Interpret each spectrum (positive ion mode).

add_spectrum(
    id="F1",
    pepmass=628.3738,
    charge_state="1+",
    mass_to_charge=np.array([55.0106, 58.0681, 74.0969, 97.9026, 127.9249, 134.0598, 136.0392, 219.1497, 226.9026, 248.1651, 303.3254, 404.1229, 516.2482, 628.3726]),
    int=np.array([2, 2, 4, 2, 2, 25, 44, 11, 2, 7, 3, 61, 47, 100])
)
[M+H]+ of C38H49N3O5: Bemotrizinol, CCCCC(CC)COc1ccc(-c2nc(-c3ccc(OC)cc3)nc(-c3ccc(OCC(CC)CCCC)cc3O)n2)c(O)c1. tR 444 s.

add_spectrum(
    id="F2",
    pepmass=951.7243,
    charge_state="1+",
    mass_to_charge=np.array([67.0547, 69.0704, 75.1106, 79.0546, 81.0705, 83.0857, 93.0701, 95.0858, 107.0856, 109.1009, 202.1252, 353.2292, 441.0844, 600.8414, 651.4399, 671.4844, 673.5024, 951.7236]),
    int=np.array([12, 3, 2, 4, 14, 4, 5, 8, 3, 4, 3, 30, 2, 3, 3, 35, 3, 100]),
    annotation=["C5H7+", "C5H9+", "", "C6H7+", "C6H9+", "C6H11+", "C7H9+", "C7H11+", "C8H11+", "C8H13+", "", "C18H34NaO5+", "", "", "", "", "C39H70NaO7+", "C57H100NaO9+ precursor"]
)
Ion formula probably C57H100NaO9+. Likely class: Glycerolipids. A better scan would help confirm this. Estimated probability 0.85. tR 448 s.

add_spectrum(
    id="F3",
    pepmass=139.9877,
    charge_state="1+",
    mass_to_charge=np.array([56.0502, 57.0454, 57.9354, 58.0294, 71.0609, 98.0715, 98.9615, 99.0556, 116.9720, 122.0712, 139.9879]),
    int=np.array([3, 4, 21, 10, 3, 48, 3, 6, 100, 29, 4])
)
No annotation. tR 448 s.

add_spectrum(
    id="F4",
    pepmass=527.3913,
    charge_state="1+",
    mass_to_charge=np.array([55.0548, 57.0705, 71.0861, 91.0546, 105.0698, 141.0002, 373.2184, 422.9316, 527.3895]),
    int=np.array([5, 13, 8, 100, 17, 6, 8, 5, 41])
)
Formula candidates: C34H55O2S+ (score 0.72, explains 64%); C28H56NaO7+ (score 0.24, explains 56%). If C34H55O2S+: peaks explained: 141.0002 C6H5O2S+, 105.0698 C8H9+, 91.0546 C7H7+, 71.0861 C5H11+, 57.0705 C4H9+, 55.0548 C4H7+. tR 448 s.

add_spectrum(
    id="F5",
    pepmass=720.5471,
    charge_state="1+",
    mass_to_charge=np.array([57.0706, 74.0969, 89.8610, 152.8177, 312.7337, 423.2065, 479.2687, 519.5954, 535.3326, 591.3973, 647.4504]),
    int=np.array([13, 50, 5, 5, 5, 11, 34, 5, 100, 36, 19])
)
Fragments with one fitting formula: 74.0969 C4H12N+. Formula candidates: C46H75NO3P+ (score 0.12, explains 47%). tR 449 s.

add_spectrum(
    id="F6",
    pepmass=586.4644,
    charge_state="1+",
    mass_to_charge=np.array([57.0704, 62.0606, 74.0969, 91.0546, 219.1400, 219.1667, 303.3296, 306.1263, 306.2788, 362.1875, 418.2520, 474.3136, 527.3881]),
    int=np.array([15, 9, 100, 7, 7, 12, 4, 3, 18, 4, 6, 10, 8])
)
Fragments with one fitting formula: 91.0546 C7H7+, 74.0969 C4H12N+. tR 450 s.

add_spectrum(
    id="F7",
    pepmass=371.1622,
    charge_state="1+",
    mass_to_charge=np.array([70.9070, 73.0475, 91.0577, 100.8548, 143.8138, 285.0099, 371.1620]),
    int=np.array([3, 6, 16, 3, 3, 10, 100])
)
Likely siloxane background ion. Estimated probability 0.95. tR 451 s.

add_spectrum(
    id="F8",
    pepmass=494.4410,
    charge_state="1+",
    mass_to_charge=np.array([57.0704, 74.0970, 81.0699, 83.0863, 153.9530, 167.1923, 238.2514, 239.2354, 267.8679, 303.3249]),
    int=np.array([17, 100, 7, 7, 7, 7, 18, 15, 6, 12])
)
Fragments with one fitting formula: 81.0699 C6H9+, 74.0970 C4H12N+. tR 453 s.

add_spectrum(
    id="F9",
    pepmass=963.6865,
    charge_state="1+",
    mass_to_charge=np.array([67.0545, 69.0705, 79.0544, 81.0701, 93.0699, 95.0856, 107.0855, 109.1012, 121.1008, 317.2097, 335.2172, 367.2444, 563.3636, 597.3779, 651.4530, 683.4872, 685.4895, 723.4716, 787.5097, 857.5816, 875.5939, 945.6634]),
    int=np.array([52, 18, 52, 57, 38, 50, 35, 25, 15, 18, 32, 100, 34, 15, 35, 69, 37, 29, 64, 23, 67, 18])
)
Fragments with one fitting formula: 109.1012 C8H13+, 107.0855 C8H11+, 95.0856 C7H11+, 93.0699 C7H9+, 81.0701 C6H9+, 79.0544 C6H7+, 67.0545 C5H7+. tR 453 s.

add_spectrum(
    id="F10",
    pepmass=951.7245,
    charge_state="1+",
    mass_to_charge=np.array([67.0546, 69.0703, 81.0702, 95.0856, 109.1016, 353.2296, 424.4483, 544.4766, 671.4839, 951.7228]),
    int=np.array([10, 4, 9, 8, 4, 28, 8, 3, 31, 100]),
    annotation=["C5H7+", "C5H9+", "C6H9+", "C7H11+", "C8H13+", "C18H34NaO5+", "", "", "", "C57H100NaO9+ precursor"]
)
Ion formula probably C57H100NaO9+. A better scan would help confirm this. Estimated probability 0.83. tR 454 s.

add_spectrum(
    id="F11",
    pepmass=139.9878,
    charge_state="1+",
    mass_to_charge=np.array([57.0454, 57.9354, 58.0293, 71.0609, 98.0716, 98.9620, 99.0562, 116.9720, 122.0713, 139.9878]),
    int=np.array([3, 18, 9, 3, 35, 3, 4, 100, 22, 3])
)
No confident match or formula. tR 454 s.

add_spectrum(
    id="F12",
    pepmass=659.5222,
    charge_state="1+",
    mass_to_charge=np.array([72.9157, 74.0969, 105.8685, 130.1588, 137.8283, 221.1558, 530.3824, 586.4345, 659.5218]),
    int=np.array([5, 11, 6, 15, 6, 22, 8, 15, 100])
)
Fragments with one fitting formula: 130.1588 C8H20N+, 74.0969 C4H12N+. tR 456 s.

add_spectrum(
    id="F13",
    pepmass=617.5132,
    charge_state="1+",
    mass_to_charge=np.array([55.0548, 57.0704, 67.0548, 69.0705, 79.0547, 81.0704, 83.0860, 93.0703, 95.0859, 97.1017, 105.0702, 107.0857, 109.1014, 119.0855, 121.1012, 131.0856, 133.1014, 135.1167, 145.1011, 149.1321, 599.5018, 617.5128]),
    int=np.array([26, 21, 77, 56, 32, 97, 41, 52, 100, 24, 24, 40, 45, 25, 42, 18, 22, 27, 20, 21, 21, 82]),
    annotation=["C4H7+", "C4H9+", "C5H7+", "C5H9+", "C6H7+", "C6H9+", "C6H11+", "C7H9+", "C7H11+", "C7H13+", "C8H9+", "C8H11+", "C8H13+", "C9H11+", "C9H13+", "C10H11+", "C10H13+", "C10H15+", "C11H13+", "C11H17+", "", "C39H69O5+ precursor"]
)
Ion formula probably C39H69O5+. tR 458 s.

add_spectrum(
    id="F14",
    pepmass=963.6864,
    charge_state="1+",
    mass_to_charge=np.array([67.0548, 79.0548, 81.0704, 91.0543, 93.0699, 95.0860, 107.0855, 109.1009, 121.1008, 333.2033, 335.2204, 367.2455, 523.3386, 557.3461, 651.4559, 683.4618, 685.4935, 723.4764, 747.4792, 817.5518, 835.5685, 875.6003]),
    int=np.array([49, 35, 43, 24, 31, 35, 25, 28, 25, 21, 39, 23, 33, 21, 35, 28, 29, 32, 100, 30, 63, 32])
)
Fragments with one fitting formula: 109.1009 C8H13+, 107.0855 C8H11+, 95.0860 C7H11+, 93.0699 C7H9+, 91.0543 C7H7+, 81.0704 C6H9+. Commonly read as 91.0543 (benzyl or tropylium), though other structures fit. tR 459 s.

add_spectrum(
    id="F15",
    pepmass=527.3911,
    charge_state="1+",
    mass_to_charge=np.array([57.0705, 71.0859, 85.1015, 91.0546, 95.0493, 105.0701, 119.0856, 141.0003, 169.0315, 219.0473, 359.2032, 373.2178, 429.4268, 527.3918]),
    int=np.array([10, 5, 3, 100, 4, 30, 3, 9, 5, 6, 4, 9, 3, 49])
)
Formula candidates: C34H55O2S+ (score 0.72, explains 76%). If C34H55O2S+: fragment formulas: 219.0473 C12H11O2S+, 169.0315 C8H9O2S+, 141.0003 C6H5O2S+, 105.0701 C8H9+, 95.0493 C6H7O+, 91.0546 C7H7+, 71.0859 C5H11+, 57.0705 C4H9+. tR 460 s.

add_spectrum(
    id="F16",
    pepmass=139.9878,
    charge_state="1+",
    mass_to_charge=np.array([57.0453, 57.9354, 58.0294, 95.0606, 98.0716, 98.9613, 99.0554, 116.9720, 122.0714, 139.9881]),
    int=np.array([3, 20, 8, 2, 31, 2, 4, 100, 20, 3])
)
No confident match or formula. tR 460 s.

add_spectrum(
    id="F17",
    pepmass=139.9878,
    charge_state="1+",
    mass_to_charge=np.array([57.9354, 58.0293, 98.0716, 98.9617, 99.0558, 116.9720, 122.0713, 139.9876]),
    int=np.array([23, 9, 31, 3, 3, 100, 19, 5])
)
Unassigned. tR 466 s.

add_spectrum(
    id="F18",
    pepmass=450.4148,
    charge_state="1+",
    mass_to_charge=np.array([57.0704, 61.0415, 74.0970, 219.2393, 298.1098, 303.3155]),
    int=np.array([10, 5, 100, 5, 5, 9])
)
Fragments with one fitting formula: 74.0970 C4H12N+, 57.0704 C4H9+. tR 467 s.

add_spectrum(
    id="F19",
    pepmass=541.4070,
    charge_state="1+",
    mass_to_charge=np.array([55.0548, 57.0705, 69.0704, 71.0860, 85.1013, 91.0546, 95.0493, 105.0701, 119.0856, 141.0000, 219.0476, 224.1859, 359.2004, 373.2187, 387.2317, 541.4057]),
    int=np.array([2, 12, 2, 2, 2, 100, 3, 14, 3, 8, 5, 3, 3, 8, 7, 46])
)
Formula candidates: C35H57O2S+ (score 0.72, explains 62%). If C35H57O2S+: fragment formulas: 219.0476 C12H11O2S+, 141.0000 C6H5O2S+, 105.0701 C8H9+, 91.0546 C7H7+, 57.0705 C4H9+. tR 469 s.

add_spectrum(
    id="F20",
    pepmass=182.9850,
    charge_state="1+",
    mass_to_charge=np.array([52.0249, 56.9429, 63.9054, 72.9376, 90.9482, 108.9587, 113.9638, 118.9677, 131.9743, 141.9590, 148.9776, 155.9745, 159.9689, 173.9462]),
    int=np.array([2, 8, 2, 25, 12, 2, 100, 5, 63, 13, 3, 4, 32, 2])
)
Likely inorganic or metal-containing ion. Estimated probability 0.80. tR 469 s.

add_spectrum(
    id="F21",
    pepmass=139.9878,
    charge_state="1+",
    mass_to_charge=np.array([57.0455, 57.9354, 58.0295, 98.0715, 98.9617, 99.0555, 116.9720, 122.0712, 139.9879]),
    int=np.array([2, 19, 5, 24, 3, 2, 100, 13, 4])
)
Unassigned. tR 471 s.

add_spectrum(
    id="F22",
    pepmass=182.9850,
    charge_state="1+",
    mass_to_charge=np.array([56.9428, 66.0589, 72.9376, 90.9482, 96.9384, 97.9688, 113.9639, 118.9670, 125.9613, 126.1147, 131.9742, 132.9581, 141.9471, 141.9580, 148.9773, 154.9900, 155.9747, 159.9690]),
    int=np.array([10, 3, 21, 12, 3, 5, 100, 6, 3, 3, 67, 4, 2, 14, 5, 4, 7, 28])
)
Likely inorganic or metal-containing ion. Estimated probability 0.80. tR 475 s.

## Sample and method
Organism: Streptomyces sp.
Mass spectrometer: Q Exactive HF
Study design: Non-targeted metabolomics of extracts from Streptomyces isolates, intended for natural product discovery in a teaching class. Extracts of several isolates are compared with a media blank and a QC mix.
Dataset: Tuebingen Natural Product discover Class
